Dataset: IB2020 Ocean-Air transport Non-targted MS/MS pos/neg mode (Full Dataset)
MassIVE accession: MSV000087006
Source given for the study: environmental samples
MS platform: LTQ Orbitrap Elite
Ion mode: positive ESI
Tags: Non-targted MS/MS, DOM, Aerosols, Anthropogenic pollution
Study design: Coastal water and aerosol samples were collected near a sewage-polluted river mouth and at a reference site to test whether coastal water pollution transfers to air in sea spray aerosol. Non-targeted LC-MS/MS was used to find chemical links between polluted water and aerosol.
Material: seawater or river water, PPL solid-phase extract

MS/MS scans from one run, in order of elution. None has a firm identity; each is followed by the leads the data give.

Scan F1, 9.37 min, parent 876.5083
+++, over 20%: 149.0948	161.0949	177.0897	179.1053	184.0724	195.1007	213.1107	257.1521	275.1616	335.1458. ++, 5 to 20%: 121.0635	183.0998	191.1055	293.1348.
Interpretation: Fragments with one fitting formula: 149.0948 C10H13O+, 121.0635 C8H9O+. No formula scored well. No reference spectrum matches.

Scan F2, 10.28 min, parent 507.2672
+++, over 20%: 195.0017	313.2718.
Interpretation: Probably LPG 16:0, C22H45O9P, as [M+Na]+. (p = 0.89).
Annotated peaks: 195.0017 C3H9NaO6P+; 313.2718 C19H37O3+

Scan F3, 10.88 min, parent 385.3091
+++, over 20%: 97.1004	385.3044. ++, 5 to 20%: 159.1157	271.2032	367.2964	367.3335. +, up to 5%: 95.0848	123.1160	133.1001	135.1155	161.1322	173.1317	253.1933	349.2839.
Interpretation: Fragments with one fitting formula: 173.1317 C13H17+, 159.1157 C12H15+, 135.1155 C10H15+, 133.1001 C10H13+, 123.1160 C9H15+, 97.1004 C7H13+, 95.0848 C7H11+. No formula scored well. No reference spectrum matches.

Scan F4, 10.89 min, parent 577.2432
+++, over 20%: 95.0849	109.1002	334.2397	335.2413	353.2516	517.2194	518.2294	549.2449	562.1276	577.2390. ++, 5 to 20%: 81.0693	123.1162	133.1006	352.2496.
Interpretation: Fragments with one fitting formula: 133.1006 C10H13+, 123.1162 C9H15+, 109.1002 C8H13+, 95.0849 C7H11+, 81.0693 C6H9+. Ranked ion formulas (unconfirmed): C21H41N2O16+ (82% of fragment height). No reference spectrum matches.

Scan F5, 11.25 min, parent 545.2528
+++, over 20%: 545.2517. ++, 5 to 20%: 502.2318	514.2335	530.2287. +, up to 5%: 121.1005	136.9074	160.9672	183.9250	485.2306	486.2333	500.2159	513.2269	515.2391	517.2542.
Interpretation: Ion formula probably C34H33N4O3+. Another ion of the same compound would help confirm this. (p = 0.79).
Annotated peaks: 121.1005 C9H13+; 485.2306 C32H29N4O+ (C2H4O2 lost); 502.2318 C32H30N4O2+•; 514.2335 C33H30N4O2+•; 530.2287 C33H30N4O3+•; 545.2517 C34H33N4O3+ (precursor)

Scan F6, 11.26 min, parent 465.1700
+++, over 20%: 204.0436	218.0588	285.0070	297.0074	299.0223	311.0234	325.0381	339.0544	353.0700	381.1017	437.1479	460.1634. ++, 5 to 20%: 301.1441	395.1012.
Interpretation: No formula scored well. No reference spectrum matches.

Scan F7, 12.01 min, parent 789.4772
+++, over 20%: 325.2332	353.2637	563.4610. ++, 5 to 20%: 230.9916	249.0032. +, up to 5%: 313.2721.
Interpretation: Tentatively the lipid SQDG 30:0 (C39H74O12S, [M+Na]+). (p = 0.54).
Annotated peaks: 249.0032 C6H10NaO7S+; 313.2721 C19H37O3+; 325.2332 C17H34NaO4+; 353.2637 C19H38NaO4+; 563.4610 C33H64NaO5+
